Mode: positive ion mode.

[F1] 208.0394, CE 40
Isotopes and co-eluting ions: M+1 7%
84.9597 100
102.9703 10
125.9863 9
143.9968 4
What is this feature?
Reads as inorganic or metal-containing ion. Retention 6.9 min.

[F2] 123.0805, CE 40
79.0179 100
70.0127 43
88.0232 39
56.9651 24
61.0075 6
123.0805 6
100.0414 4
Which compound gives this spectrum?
C8H11O+; most likely C8H10O as [M+H]+. No structure assigned. Some main peaks are unassigned, so the spectrum may be mixed. The spectrum may be mixed. Retention 6.9 min.

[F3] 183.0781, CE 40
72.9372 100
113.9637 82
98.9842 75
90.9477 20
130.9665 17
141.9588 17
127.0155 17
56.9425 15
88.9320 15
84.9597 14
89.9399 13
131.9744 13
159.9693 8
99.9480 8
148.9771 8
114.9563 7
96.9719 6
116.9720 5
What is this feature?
The ion is C6H16O4P+. Some main peaks are unassigned, so the spectrum may be mixed. The spectrum may be mixed. Retention 6.9 min.

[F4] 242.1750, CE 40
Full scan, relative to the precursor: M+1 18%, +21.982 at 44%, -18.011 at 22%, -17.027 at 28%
95.0856 100 C7H11+
81.0699 95 C6H9+
141.9587 89
67.0544 53 C5H7+
159.9691 53
69.0700 44 C5H9+
133.1012 41 C10H13+
93.0700 41 C7H9+
79.0543 37 C6H7+
119.0856 31 C9H11+
107.0856 30 C8H11+
83.0855 30 C6H11+
97.0648 29 C6H9O+
121.1012 29 C9H13+
91.0543 29 C7H7+
109.1012 27 C8H13+
105.0699 27 C8H9+
81.0336 24 C5H5O+
Annotation?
C13H24NO3+; most likely C13H20O3 as [M+NH4]+. No structure assigned. Retention 6.9 min.

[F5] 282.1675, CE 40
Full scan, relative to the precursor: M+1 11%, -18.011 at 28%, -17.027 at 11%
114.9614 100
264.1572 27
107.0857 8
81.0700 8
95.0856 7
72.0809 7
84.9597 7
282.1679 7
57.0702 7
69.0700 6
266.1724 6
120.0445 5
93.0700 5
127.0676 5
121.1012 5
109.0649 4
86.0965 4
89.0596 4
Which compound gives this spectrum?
The ion is C13H25NNaO4+. This ion alone may not settle the call. Some main peaks are unassigned, so the spectrum may be mixed. Retention 6.9 min.

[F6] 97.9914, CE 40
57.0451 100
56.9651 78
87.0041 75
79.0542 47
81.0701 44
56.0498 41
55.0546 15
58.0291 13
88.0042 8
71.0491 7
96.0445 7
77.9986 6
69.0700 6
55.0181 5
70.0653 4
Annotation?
Formula: undetermined. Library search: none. The spectrum may be mixed. Retention 6.9 min.

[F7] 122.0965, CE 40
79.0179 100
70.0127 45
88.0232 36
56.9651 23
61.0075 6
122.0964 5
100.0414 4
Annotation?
Best ion formula, uncertain: C8H12N+. This spectrum alone may not be enough to confirm it. Some main peaks are unassigned, so the spectrum may be mixed. The spectrum may be mixed. Retention 6.9 min.

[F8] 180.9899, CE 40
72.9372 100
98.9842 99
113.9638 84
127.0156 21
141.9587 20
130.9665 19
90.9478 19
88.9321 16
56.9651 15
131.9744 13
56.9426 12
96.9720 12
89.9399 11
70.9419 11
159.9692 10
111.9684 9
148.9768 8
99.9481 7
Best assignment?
Reads as inorganic or metal-containing ion. The spectrum may be mixed. Retention 6.9 min.

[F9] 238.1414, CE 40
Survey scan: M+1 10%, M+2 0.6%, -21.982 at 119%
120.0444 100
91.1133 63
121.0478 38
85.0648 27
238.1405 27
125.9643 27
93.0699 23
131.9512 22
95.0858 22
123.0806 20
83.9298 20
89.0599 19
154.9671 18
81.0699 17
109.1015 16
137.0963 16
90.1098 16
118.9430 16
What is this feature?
The ion is C11H21NNaO3+. This ion alone may not settle the call. Retention 6.9 min.

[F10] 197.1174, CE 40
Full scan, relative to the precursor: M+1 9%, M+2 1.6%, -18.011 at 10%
113.9638 100
69.0700 49 C5H9+
135.1169 41 C10H15+ (CH2O3 lost)
95.0856 37 C7H11+
72.9372 31
109.1012 25 C8H13+ (C3H4O3 lost)
152.1435 25
93.0700 22 C7H9+
107.0856 22 C8H11+ (C3H6O3 lost)
137.0962 21 C9H13O+ (C2H4O2 lost)
131.9743 20
97.0649 18 C6H9O+
81.0699 18 C6H9+
67.0544 16 C5H7+
131.9510 14
98.9842 14
110.0714 13
83.9299 13
Best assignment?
Best ion formula, uncertain: C11H17O3+. This spectrum alone may not be enough to confirm it. Retention 6.9 min.

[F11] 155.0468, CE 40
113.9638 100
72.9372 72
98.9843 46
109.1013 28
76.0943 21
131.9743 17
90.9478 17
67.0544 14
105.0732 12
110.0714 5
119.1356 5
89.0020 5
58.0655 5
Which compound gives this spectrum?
Best ion formula, uncertain: C4H12O4P+. May be an in-source fragment. Some main peaks are unassigned, so the spectrum may be mixed. The spectrum may be mixed. Retention 6.9 min.

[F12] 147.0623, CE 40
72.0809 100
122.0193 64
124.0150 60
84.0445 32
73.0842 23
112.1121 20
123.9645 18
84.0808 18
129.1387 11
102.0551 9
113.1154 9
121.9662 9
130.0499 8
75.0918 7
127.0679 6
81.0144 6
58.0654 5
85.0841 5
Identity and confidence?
Small ions: 102.0551 C4H8NO2+. Formula: undetermined. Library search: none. The spectrum may be mixed. Retention 7.0 min.

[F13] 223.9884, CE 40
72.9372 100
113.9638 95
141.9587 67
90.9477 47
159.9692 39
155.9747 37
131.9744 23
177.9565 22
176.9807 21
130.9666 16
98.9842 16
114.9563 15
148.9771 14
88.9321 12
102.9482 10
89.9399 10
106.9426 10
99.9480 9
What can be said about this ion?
Reads as inorganic or metal-containing ion. The spectrum may be mixed. Retention 7.0 min.

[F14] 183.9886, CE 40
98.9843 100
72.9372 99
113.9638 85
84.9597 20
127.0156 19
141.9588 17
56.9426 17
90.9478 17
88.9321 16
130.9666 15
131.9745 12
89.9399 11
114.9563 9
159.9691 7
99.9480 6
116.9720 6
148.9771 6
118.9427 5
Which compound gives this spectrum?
Reads as inorganic or metal-containing ion. The spectrum may be mixed. Retention 7.0 min.

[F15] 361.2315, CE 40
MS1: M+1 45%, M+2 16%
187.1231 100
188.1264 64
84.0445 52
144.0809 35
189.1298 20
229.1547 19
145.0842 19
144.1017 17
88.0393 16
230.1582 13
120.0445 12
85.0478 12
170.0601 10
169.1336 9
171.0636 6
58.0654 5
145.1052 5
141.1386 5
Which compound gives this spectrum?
Small ions: 169.1336 C9H17N2O+, 144.1017 C7H14NO2+, 144.0809 C10H10N+, 141.1386 C8H17N2+, 88.0393 C3H6NO2+, 84.0445 C4H6NO+, 58.0654 C3H8N+. Often a marker: 84.0445 (glutamate or glutamine fragment); isomers are possible. Formula: undetermined. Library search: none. Retention 7.0 min.

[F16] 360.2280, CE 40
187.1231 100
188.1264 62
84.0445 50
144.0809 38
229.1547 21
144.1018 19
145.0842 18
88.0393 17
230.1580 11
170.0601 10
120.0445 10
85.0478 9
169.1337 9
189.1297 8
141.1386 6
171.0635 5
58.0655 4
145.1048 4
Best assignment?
Small ions: 169.1337 C9H17N2O+, 144.1018 C7H14NO2+, 144.0809 C10H10N+, 141.1386 C8H17N2+, 88.0393 C3H6NO2+, 84.0445 C4H6NO+. Often a marker: 84.0445 (glutamate or glutamine fragment); isomers are possible. Formula: undetermined. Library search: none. Retention 7.0 min.

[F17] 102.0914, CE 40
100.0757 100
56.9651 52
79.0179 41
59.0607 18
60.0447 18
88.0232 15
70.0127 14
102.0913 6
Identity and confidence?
The ion is C5H12NO+. Some main peaks are unassigned, so the spectrum may be mixed. The spectrum may be mixed. Retention 7.0 min.

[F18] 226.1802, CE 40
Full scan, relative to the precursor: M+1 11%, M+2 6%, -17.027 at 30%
81.0699 100 C6H9+
95.0856 81 C7H11+
114.9558 75
107.0856 61 C8H11+
67.0544 53 C5H7+
83.0855 49 C6H11+
93.0700 48 C7H9+
123.0805 47 C8H11O+
121.1012 44 C9H13+
72.9372 43
115.9640 41
131.0856 41 C10H11+ (C3H13NO2 lost)
84.9597 41
113.9638 36
79.0543 35 C6H7+
173.1325 31 C13H17+ (2 H2O + NH3 lost)
132.9669 29
97.0649 29 C6H9O+
Annotation?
Best ion formula, uncertain: C13H24NO2+. Retention 7.0 min.

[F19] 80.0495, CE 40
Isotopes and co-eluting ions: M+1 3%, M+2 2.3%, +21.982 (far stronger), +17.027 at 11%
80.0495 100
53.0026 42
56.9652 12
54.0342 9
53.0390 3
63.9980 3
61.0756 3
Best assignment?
Best ion formula, uncertain: C5H6N+. This spectrum alone may not be enough to confirm it. Retention 7.0 min.

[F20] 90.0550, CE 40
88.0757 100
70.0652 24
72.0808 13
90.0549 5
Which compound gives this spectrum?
Formula: undetermined. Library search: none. The spectrum may be mixed. Retention 7.0 min.

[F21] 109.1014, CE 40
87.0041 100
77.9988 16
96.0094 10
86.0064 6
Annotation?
Best ion formula, uncertain: C8H13+. This spectrum alone may not be enough to confirm it. Some main peaks are unassigned, so the spectrum may be mixed. The spectrum may be mixed. Retention 7.0 min.

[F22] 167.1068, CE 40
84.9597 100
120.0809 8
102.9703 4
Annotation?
Best ion formula, uncertain: C10H15O2+. This spectrum alone may not be enough to confirm it. Some main peaks are unassigned, so the spectrum may be mixed. The spectrum may be mixed. Retention 7.0 min.

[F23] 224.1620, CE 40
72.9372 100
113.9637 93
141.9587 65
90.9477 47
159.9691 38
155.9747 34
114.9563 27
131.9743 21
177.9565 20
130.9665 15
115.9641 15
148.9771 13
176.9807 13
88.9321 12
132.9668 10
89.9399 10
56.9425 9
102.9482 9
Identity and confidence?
The ion is C11H23NNaO2+. This ion alone may not settle the call. Some main peaks are unassigned, so the spectrum may be mixed. The spectrum may be mixed. Retention 7.0 min.

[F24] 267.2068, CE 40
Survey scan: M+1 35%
72.0808 100 C4H10N+
89.0597 46
136.1121 45 C9H14N+
196.1333 39 C11H18NO2+ (C4H9N lost)
190.1591 32 C13H20N+ (C2H7NO2 lost)
73.0842 22
109.1239 15
250.1798 10 C15H24NO2+ (NH3 lost)
191.1624 10
136.0620 9
178.1225 9 C11H16NO+ (C4H11NO lost)
74.0874 8
57.0702 7 C4H9+
194.1540 7 C12H20NO+ (C3H7NO lost)
133.0860 6
148.1119 6 C10H14N+
101.0963 5 C6H13O+
95.0856 5 C7H11+
Which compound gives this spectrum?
Best ion formula, uncertain: C15H27N2O2+. Retention 7.0 min.

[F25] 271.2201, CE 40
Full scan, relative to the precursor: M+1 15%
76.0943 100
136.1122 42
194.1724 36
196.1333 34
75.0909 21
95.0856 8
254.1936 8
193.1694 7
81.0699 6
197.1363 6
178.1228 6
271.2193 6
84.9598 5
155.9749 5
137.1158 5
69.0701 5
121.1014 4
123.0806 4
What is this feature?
Small ions: 95.0856 C7H11+, 81.0699 C6H9+. Formula: undetermined. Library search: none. Retention 7.0 min.

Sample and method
Species: Caenorhabditis elegans
Sample: extract: Unfractionated; treatment: heat shock; method: positive mode
Project: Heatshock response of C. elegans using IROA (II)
